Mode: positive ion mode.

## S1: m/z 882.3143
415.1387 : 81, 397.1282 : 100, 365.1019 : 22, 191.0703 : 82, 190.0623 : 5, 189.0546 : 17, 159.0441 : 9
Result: Tentative composition C44H52NO18+. This ion alone may not settle the call. RT 4.2 min.
Peak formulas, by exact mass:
  415.1387 C22H23O8+
  397.1282 C22H21O7+
  365.1019 C21H17O6+
  191.0703 C11H11O3+
  189.0546 C11H9O3+
  159.0441 C10H7O2+

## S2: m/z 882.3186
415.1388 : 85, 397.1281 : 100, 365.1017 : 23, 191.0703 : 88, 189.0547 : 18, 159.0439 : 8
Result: Tentative composition C44H52NO18+. This ion alone may not settle the call. RT 4.2 min.
Peak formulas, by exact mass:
  415.1388 C22H23O8+
  397.1281 C22H21O7+
  365.1017 C21H17O6+
  191.0703 C11H11O3+
  189.0547 C11H9O3+
  159.0439 C10H7O2+

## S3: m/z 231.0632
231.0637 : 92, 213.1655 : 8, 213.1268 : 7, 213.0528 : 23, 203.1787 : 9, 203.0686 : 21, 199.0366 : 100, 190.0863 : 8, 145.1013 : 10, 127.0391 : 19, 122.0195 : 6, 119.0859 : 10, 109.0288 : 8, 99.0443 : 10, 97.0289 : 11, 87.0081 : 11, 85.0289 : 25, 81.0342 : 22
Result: C11H12NaO4+; most likely C11H12O4 as [M+Na]+. No structure assigned. A better scan would help confirm this. RT 4.0 min.
Peak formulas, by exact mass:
  231.0637 precursor
  213.0528 C11H10NaO3+ (H2O lost)
  203.0686 C10H12NaO3+ (CO lost)
  199.0366 C10H8NaO3+ (CH4O lost)
  127.0391 C6H7O3+ (C5H5NaO lost)
  119.0859 C9H11+ (C2HNaO4 lost)
  109.0288 C6H5O2+ (C5H7NaO2 lost)
  99.0443 C5H7O2+ (C6H5NaO2 lost)
  97.0289 C5H5O2+ (C6H7NaO2 lost)
  87.0081 C3H3O3+ (C8H9NaO lost)
  85.0289 C4H5O2+ (C7H7NaO2 lost)
  81.0342 C5H5O+ (C6H7NaO3 lost)

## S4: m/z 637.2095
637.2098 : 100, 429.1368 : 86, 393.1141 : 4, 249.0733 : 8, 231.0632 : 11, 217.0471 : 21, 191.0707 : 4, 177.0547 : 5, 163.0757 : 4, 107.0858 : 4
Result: Unassigned. RT 3.9 min.

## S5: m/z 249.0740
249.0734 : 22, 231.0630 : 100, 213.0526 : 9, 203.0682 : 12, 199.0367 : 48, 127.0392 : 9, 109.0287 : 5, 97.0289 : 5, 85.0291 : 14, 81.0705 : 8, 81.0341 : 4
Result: Tentatively Genipin, COC(=O)C1=COC(O)C2C(CO)=CCC12 (C11H14O5, [M+Na]+). RT 3.9 min.
Peak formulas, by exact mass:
  249.0734 precursor
  231.0630 C11H12NaO4+ (H2O lost)
  203.0682 C10H12NaO3+ (CH2O2 lost)
  127.0392 C6H7O3+ (C5H7NaO2 lost)
  109.0287 C6H5O2+ (C5H9NaO3 lost)
  97.0289 C5H5O2+ (C6H9NaO3 lost)
  85.0291 C4H5O2+ (C7H9NaO3 lost)
  81.0705 C6H9+ (C5H5NaO5 lost)
  81.0341 C5H5O+ (C6H9NaO4 lost)
Chance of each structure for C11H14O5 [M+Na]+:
  Genipin, COC(=O)C1=COC(O)C2C(CO)=CCC12, p=56%
  COC(=O)C1=C2CCC(C)=C2C(O)OC1O, p=7%
  other, p=37%

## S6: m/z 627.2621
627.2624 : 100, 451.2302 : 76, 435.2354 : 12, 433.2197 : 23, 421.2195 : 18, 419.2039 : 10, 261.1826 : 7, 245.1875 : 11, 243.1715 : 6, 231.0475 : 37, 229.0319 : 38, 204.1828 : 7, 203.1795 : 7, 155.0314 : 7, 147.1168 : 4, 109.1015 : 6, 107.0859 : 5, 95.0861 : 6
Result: Tentative composition C28H44NaO14+. This ion alone may not settle the call. RT 3.9 min.
Peak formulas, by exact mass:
  627.2624 precursor
  451.2302 C22H36NaO8+ (C6H8O6 lost)
  435.2354 C22H36NaO7+ (C6H8O7 lost)
  433.2197 C22H34NaO7+ (C6H10O7 lost)
  421.2195 C21H34NaO7+
  419.2039 C21H32NaO7+
  261.1826 C15H26NaO2+
  245.1875 C15H26NaO+
  231.0475 C7H12NaO7+
  229.0319 C7H10NaO7+
  203.1795 C15H23+
  155.0314 C5H8NaO4+
  147.1168 C11H15+
  109.1015 C8H13+
  107.0859 C8H11+
  95.0861 C7H11+

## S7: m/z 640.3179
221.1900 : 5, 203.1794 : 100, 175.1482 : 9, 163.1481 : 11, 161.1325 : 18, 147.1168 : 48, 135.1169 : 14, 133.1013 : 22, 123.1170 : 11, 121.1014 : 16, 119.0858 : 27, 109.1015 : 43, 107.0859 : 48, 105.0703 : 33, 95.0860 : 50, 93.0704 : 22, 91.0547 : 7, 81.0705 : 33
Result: C28H50NO15+; most likely C28H46O15 as [M+NH4]+. No structure assigned. This ion alone may not settle the call. RT 3.9 min.
Peak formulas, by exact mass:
  221.1900 C15H25O+
  203.1794 C15H23+
  175.1482 C13H19+
  163.1481 C12H19+
  161.1325 C12H17+
  147.1168 C11H15+
  135.1169 C10H15+
  133.1013 C10H13+
  123.1170 C9H15+
  121.1014 C9H13+
  119.0858 C9H11+
  109.1015 C8H13+
  107.0859 C8H11+
  105.0703 C8H9+
  95.0860 C7H11+
  93.0704 C7H9+
  91.0547 C7H7+
  81.0705 C6H9+

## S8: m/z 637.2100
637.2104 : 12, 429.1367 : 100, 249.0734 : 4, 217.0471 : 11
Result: C28H38NaO15+; most likely C28H38O15 as [M+Na]+. No structure assigned. This ion alone may not settle the call. RT 4.0 min.
Peak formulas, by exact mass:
  637.2104 precursor
  429.1367 C17H26NaO11+
  249.0734 C11H14NaO5+
  217.0471 C10H10NaO4+

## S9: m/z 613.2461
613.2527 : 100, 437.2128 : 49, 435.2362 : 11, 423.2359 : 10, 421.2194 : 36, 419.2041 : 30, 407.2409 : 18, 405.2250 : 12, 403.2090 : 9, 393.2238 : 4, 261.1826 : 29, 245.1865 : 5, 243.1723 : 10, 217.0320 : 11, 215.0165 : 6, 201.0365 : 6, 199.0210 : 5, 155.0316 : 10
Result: Unassigned. RT 4.0 min.

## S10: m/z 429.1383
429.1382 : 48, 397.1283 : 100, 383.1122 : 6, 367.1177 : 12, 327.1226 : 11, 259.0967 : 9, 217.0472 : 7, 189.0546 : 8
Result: Tentative composition C17H26NaO11+. A better scan would help confirm this. Much of the strong signal is not assigned to this ion. RT 4.0 min.

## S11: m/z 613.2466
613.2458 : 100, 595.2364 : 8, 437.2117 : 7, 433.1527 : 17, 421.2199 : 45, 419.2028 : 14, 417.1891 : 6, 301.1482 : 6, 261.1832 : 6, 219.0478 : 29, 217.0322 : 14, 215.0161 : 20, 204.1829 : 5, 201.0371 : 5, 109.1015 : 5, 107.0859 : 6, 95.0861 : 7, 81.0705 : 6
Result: C27H42NaO14+; most likely C27H42O14 as [M+Na]+. No structure assigned. A better scan would help confirm this. RT 4.1 min.
Peak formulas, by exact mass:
  613.2458 precursor
  595.2364 C27H40NaO13+ (H2O lost)
  421.2199 C21H34NaO7+ (C6H8O7 lost)
  417.1891 C21H30NaO7+ (C6H12O7 lost)
  261.1832 C15H26NaO2+
  219.0478 C6H12NaO7+
  217.0322 C6H10NaO7+
  215.0161 C6H8NaO7+
  201.0371 C6H10NaO6+
  109.1015 C8H13+
  107.0859 C8H11+
  95.0861 C7H11+
  81.0705 C6H9+

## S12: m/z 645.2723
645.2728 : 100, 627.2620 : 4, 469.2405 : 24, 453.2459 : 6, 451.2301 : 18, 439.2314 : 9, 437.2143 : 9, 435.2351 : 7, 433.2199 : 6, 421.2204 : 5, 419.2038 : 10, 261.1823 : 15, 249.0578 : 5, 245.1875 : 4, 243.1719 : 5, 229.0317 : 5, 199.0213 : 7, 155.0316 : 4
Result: C28H46NaO15+; most likely C28H46O15 as [M+Na]+. No structure assigned. RT 3.9 min.
Peak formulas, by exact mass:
  645.2728 precursor
  627.2620 C28H44NaO14+ (H2O lost)
  469.2405 C22H38NaO9+ (C6H8O6 lost)
  453.2459 C22H38NaO8+ (C6H8O7 lost)
  451.2301 C22H36NaO8+ (C6H10O7 lost)
  439.2314 C21H36NaO8+
  437.2143 C21H34NaO8+
  435.2351 C22H36NaO7+
  433.2199 C22H34NaO7+
  421.2204 C21H34NaO7+
  419.2038 C21H32NaO7+
  261.1823 C15H26NaO2+
  249.0578 C7H14NaO8+
  245.1875 C15H26NaO+
  243.1719 C15H24NaO+
  229.0317 C7H10NaO7+
  199.0213 C6H8NaO6+
  155.0316 C5H8NaO4+

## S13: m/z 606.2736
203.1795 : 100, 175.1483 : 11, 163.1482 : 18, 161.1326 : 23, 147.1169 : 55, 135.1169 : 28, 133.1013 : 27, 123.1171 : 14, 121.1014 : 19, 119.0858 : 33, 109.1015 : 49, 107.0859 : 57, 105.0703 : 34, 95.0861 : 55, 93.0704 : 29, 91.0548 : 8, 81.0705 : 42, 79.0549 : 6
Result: C27H44NO14+; most likely C27H40O14 as [M+NH4]+. No structure assigned. RT 4.0 min.
Peak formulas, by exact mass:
  203.1795 C15H23+
  175.1483 C13H19+
  163.1482 C12H19+
  161.1326 C12H17+
  147.1169 C11H15+
  135.1169 C10H15+
  133.1013 C10H13+
  123.1171 C9H15+
  121.1014 C9H13+
  119.0858 C9H11+
  109.1015 C8H13+
  107.0859 C8H11+
  105.0703 C8H9+
  95.0861 C7H11+
  93.0704 C7H9+
  91.0548 C7H7+
  81.0705 C6H9+
  79.0549 C6H7+

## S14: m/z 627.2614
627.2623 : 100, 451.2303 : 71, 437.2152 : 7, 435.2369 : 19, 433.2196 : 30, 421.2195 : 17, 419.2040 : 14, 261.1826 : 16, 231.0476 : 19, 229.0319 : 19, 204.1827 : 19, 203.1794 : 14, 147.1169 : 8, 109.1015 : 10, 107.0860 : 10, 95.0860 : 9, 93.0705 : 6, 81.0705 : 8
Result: Mass differences fit C6H8O6 to 451.2303. Small ions: 147.1169 C11H15+, 109.1015 C8H13+, 107.0860 C8H11+, 95.0860 C7H11+, 93.0705 C7H9+, 81.0705 C6H9+. RT 4.0 min.

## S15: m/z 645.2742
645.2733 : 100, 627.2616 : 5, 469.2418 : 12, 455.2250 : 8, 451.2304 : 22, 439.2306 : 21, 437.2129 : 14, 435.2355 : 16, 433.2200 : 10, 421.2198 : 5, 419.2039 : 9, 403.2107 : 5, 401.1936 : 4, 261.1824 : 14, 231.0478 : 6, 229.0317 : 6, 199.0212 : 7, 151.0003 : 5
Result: C28H46NaO15+; most likely C28H46O15 as [M+Na]+. No structure assigned. RT 4.0 min.
Peak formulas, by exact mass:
  645.2733 precursor
  469.2418 C22H38NaO9+ (C6H8O6 lost)
  455.2250 C21H36NaO9+ (C7H10O6 lost)
  451.2304 C22H36NaO8+ (C6H10O7 lost)
  439.2306 C21H36NaO8+
  435.2355 C22H36NaO7+
  433.2200 C22H34NaO7+
  421.2198 C21H34NaO7+
  419.2039 C21H32NaO7+
  403.2107 C21H32NaO6+
  401.1936 C21H30NaO6+
  261.1824 C15H26NaO2+
  231.0478 C7H12NaO7+
  229.0317 C7H10NaO7+
  199.0212 C6H8NaO6+
  151.0003 C5H4NaO4+

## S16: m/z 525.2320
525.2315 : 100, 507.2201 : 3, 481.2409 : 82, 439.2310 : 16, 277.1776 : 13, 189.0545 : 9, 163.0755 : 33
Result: C24H38NaO11+; most likely C24H38O11 as [M+Na]+. No structure assigned. RT 4.1 min.
Peak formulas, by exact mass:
  525.2315 precursor
  507.2201 C24H36NaO10+ (H2O lost)
  481.2409 C23H38NaO9+ (CO2 lost)
  439.2310 C21H36NaO8+ (C3H2O3 lost)
  277.1776 C15H26NaO3+
  189.0545 C11H9O3+
  163.0755 C10H11O2+

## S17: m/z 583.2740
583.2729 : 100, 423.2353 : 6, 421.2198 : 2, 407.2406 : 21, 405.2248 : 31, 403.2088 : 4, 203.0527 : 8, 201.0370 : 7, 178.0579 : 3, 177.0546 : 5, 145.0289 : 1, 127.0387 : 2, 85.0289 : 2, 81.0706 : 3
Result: Tentative composition C27H44NaO12+. A better scan would help confirm this. RT 3.9 min.
Peak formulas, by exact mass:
  583.2729 precursor
  423.2353 C21H36NaO7+ (C6H8O5 lost)
  421.2198 C21H34NaO7+ (C6H10O5 lost)
  407.2406 C21H36NaO6+ (C6H8O6 lost)
  405.2248 C21H34NaO6+ (C6H10O6 lost)
  403.2088 C21H32NaO6+ (C6H12O6 lost)
  203.0527 C6H12NaO6+
  201.0370 C6H10NaO6+
  177.0546 C10H9O3+
  145.0289 C9H5O2+
  127.0387 C6H7O3+
  85.0289 C4H5O2+
  81.0706 C6H9+

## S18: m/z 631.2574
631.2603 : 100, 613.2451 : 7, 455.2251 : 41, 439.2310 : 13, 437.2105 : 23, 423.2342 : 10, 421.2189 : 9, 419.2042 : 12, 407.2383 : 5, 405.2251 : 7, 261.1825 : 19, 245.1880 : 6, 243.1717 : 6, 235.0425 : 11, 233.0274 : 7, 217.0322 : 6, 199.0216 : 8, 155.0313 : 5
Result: C27H44NaO15+; most likely C27H44O15 as [M+Na]+. No structure assigned. RT 3.9 min.
Peak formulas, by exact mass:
  631.2603 precursor
  455.2251 C21H36NaO9+ (C6H8O6 lost)
  439.2310 C21H36NaO8+ (C6H8O7 lost)
  419.2042 C21H32NaO7+
  405.2251 C21H34NaO6+
  261.1825 C15H26NaO2+
  245.1880 C15H26NaO+
  243.1717 C15H24NaO+
  235.0425 C6H12NaO8+
  233.0274 C6H10NaO8+
  217.0322 C6H10NaO7+
  199.0216 C6H8NaO6+
  155.0313 C5H8NaO4+

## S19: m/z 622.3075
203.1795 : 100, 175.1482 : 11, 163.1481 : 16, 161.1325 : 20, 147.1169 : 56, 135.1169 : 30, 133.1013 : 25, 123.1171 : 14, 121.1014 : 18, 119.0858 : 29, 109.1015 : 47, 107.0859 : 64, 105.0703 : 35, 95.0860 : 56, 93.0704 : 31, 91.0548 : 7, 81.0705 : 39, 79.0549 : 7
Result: Tentative composition C28H48NO14+. RT 4.0 min.
Peak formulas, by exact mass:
  203.1795 C15H23+
  175.1482 C13H19+
  163.1481 C12H19+
  161.1325 C12H17+
  147.1169 C11H15+
  135.1169 C10H15+
  133.1013 C10H13+
  123.1171 C9H15+
  121.1014 C9H13+
  119.0858 C9H11+
  109.1015 C8H13+
  107.0859 C8H11+
  105.0703 C8H9+
  95.0860 C7H11+
  93.0704 C7H9+
  91.0548 C7H7+
  81.0705 C6H9+
  79.0549 C6H7+

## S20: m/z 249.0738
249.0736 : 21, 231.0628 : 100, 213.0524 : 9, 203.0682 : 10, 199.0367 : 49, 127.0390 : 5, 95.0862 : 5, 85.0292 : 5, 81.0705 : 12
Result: Tentatively Genipin, COC(=O)C1=COC(O)C2C(CO)=CCC12 (C11H14O5, [M+Na]+). Class: Prenol lipids. RT 4.0 min.
Peak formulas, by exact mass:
  249.0736 precursor
  231.0628 C11H12NaO4+ (H2O lost)
  203.0682 C10H12NaO3+ (CH2O2 lost)
  127.0390 C6H7O3+ (C5H7NaO2 lost)
  95.0862 C7H11+ (C4H3NaO5 lost)
  85.0292 C4H5O2+ (C7H9NaO3 lost)
  81.0705 C6H9+ (C5H5NaO5 lost)
Chance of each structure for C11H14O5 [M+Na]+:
  Genipin, COC(=O)C1=COC(O)C2C(CO)=CCC12, p=56%
  COC(=O)C1=C2CCC(C)=C2C(O)OC1O, p=7%
  other, p=37%

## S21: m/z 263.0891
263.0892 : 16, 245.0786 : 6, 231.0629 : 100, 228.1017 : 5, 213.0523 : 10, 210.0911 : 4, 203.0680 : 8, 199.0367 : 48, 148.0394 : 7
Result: C12H16NaO5+; most likely C12H16O5 as [M+Na]+. No structure assigned. A better scan would help confirm this. RT 3.9 min.
Peak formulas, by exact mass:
  263.0892 precursor
  245.0786 C12H14NaO4+ (H2O lost)
  231.0629 C11H12NaO4+ (CH4O lost)
  203.0680 C10H12NaO3+ (C2H4O2 lost)

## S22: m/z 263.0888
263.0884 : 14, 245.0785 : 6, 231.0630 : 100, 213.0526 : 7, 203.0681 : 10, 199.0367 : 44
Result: Mass differences fit CH4O to 231.0630. Formula candidates: C12H16NaO5+ (96% of fragment height); C9H20KO6+ (96% of fragment height). RT 4.1 min.

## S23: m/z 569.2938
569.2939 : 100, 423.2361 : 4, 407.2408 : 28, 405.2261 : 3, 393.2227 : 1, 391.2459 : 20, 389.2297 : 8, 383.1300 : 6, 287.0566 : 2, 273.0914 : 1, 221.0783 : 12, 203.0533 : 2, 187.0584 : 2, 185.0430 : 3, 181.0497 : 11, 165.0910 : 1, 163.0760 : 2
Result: C27H46NaO11+; most likely C27H46O11 as [M+Na]+. No structure assigned. RT 3.9 min.
Peak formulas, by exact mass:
  569.2939 precursor
  423.2361 C21H36NaO7+ (C6H10O4 lost)
  407.2408 C21H36NaO6+ (C6H10O5 lost)
  405.2261 C21H34NaO6+ (C6H12O5 lost)
  391.2459 C21H36NaO5+ (C6H10O6 lost)
  389.2297 C21H34NaO5+ (C6H12O6 lost)
  287.0566 C15H11O6+
  273.0914 C19H13O2+
  221.0783 C10H14NaO4+
  203.0533 C6H12NaO6+
  187.0584 C6H12NaO5+
  185.0430 C6H10NaO5+
  181.0497 C9H9O4+
  165.0910 C10H13O2+
  163.0760 C10H11O2+

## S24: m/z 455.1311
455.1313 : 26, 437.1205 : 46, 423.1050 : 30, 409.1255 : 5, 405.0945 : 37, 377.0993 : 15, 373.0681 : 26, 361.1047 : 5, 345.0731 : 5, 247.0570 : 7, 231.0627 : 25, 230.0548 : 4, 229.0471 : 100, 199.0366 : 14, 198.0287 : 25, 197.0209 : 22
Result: Tentative composition C22H24NaO9+. RT 4.1 min.
Peak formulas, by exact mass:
  455.1313 precursor
  437.1205 C22H22NaO8+ (H2O lost)
  423.1050 C21H20NaO8+ (CH4O lost)
  409.1255 C21H22NaO7+ (CH2O2 lost)
  377.0993 C20H18NaO6+ (C2H6O3 lost)
  361.1047 C20H18NaO5+ (C2H6O4 lost)
  231.0627 C11H12NaO4+
  229.0471 C11H10NaO4+
  199.0366 C10H8NaO3+
  198.0287 C10H7NaO3+•
  197.0209 C10H6NaO3+

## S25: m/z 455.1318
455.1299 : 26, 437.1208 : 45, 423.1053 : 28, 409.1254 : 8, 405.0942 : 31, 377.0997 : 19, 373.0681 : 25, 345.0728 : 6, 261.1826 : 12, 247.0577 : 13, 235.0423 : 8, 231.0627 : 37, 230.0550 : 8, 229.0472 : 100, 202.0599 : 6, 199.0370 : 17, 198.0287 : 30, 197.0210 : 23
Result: Tentative composition C22H24NaO9+. RT 4.0 min.
Peak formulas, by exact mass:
  455.1299 precursor
  437.1208 C22H22NaO8+ (H2O lost)
  423.1053 C21H20NaO8+ (CH4O lost)
  409.1254 C21H22NaO7+ (CH2O2 lost)
  377.0997 C20H18NaO6+ (C2H6O3 lost)
  247.0577 C11H12NaO5+
  235.0423 C6H12NaO8+
  231.0627 C11H12NaO4+
  229.0472 C11H10NaO4+
  199.0370 C10H8NaO3+
  198.0287 C10H7NaO3+•
  197.0210 C10H6NaO3+

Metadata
Organism or sample type: Stachytarpheta cayennensis
MS platform: Q Exactive
Preparation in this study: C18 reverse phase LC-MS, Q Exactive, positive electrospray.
Material: plant
Latitude and longitude as deposited: 21.64 N, 158.06 W
Extract: methanol-water (4:1)
Method: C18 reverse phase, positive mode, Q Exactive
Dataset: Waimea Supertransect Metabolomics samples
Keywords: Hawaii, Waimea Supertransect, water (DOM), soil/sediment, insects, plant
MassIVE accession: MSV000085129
